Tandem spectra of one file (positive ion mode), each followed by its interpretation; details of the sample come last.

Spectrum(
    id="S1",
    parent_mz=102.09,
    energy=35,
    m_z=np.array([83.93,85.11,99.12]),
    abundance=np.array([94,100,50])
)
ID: Composition C5H12NO+; not identified further. This scan alone may not settle the call. Observed at 40.5 min.

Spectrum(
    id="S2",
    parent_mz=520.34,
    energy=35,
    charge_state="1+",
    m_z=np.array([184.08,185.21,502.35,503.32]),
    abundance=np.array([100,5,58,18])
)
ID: Tentative composition C26H51NO7P+. This scan alone may not settle the call. Observed at 40.5 min.

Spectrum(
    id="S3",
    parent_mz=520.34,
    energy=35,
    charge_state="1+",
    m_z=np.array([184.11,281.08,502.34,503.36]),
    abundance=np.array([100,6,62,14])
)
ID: A weak lead: LPC 18:2, C26H50NO7P, [M+H]+. This scan alone may not settle the call. Confidence 0.57. Observed at 40.4 min.

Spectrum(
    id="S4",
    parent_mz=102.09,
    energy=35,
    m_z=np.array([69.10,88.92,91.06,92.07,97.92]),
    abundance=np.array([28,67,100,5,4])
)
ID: Composition C5H12NO+; not identified further. This scan alone may not settle the call. Observed at 40.1 min.

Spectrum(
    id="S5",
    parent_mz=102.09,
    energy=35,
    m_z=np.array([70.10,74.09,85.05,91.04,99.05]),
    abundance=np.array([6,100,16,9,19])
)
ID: Tentative composition C5H12NO+. Observed at 41.1 min.

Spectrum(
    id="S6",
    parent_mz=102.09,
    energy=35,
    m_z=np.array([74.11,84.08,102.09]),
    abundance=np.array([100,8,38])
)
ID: Composition C5H12NO+; not identified further. This scan alone may not settle the call. Observed at 40.4 min.

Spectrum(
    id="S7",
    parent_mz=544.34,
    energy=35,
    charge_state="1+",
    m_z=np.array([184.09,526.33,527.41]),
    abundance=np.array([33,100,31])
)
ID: Tentative composition C28H51NO7P+. Class: Glycerophospholipids. This scan alone may not settle the call. Confidence 0.71. Observed at 41.0 min.

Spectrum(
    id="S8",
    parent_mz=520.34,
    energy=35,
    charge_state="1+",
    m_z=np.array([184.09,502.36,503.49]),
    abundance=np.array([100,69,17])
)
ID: Tentative composition C26H51NO7P+. This scan alone may not settle the call. Confidence 0.71. Observed at 40.4 min.

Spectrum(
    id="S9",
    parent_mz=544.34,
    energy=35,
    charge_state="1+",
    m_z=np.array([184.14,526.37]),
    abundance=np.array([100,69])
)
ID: Tentative composition C28H51NO7P+. This scan alone may not settle the call. Confidence 0.75. Observed at 40.5 min.

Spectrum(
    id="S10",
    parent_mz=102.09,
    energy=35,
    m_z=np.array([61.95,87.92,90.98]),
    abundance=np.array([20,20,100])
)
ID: Composition C5H12NO+; not identified further. This scan alone may not settle the call. Observed at 41.1 min.

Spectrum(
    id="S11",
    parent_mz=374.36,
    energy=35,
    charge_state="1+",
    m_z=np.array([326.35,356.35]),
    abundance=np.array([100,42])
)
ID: Tentative composition C22H48NO3+. Observed at 41.2 min.

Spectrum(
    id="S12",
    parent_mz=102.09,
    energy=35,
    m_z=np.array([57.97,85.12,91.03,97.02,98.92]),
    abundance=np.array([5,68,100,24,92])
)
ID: Composition C5H12NO+; not identified further. This scan alone may not settle the call. Observed at 41.3 min.

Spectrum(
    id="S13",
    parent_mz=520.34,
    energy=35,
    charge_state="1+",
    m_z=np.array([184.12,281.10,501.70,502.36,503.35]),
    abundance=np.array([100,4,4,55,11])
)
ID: Tentative composition C26H51NO7P+. This scan alone may not settle the call. Observed at 40.4 min.

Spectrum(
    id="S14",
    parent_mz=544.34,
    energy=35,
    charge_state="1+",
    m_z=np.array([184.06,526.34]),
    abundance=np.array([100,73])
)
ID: Tentative composition C28H51NO7P+. This scan alone may not settle the call. Confidence 0.75. Observed at 40.4 min.

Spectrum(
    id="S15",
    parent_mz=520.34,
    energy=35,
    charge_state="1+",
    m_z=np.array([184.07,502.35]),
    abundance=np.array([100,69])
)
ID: Tentative composition C26H51NO7P+. Observed at 40.3 min.

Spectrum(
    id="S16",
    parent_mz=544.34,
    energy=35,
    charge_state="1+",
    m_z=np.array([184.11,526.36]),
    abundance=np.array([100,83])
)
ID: Tentative composition C28H51NO7P+. This scan alone may not settle the call. Confidence 0.75. Observed at 40.3 min.

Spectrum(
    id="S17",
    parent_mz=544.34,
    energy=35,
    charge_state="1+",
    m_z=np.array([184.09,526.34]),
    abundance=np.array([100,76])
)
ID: Tentative composition C28H51NO7P+. This scan alone may not settle the call. Observed at 40.3 min.

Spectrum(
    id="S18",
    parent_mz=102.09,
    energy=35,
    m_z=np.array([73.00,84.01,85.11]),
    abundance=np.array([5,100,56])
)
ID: Composition C5H12NO+; not identified further. This scan alone may not settle the call. Observed at 41.3 min.

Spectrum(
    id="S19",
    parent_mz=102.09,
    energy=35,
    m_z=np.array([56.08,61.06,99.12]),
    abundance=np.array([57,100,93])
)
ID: Composition C5H12NO+; not identified further. This scan alone may not settle the call. Observed at 41.0 min.

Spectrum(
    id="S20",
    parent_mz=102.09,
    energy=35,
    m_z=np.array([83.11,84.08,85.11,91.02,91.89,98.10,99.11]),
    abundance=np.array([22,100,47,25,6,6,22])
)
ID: Tentative composition C5H12NO+. Observed at 40.1 min.

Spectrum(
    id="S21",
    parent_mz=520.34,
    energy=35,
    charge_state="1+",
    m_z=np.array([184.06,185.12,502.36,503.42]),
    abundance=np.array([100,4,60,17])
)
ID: Tentative composition C26H51NO7P+. This scan alone may not settle the call. Observed at 40.4 min.

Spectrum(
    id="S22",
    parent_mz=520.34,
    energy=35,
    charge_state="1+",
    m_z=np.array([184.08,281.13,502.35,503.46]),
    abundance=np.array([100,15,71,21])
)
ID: Tentative composition C26H51NO7P+. This scan alone may not settle the call. Observed at 40.5 min.

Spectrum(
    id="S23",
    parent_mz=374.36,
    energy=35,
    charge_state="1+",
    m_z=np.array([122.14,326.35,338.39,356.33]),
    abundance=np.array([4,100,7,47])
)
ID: Tentative composition C22H48NO3+. This scan alone may not settle the call. Observed at 41.1 min.

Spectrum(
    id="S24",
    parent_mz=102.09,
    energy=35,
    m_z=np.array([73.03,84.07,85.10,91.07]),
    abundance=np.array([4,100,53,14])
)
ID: Composition C5H12NO+; not identified further. This scan alone may not settle the call. Observed at 41.5 min.

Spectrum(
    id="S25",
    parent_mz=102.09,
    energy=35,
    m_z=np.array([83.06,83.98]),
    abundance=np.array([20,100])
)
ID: Tentative composition C5H12NO+. Observed at 40.0 min.

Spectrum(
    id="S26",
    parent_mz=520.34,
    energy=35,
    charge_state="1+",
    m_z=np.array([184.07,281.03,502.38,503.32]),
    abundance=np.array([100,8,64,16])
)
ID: Tentative composition C26H51NO7P+. Observed at 40.5 min.

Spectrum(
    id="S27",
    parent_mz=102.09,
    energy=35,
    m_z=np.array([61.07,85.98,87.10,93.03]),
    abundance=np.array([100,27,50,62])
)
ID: Composition C5H12NO+; not identified further. This scan alone may not settle the call. Observed at 40.6 min.

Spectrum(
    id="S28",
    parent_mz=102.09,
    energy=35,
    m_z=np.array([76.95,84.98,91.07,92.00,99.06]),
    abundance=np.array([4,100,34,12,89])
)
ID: Composition C5H12NO+; not identified further. This scan alone may not settle the call. Observed at 41.4 min.

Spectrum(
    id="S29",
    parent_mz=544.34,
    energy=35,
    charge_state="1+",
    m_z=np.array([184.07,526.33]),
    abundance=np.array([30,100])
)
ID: Tentative composition C28H51NO7P+. Class: Glycerophospholipids. This scan alone may not settle the call. Confidence 0.71. Observed at 41.1 min.

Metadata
Listed for the study as a whole: Physcomitrium patens, blank sample
Mass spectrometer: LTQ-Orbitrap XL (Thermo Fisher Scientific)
Sample: organism: Physcomitrium patens; strain: Gransden; treatment: 18O treatment; tissue: gametophore
Dataset: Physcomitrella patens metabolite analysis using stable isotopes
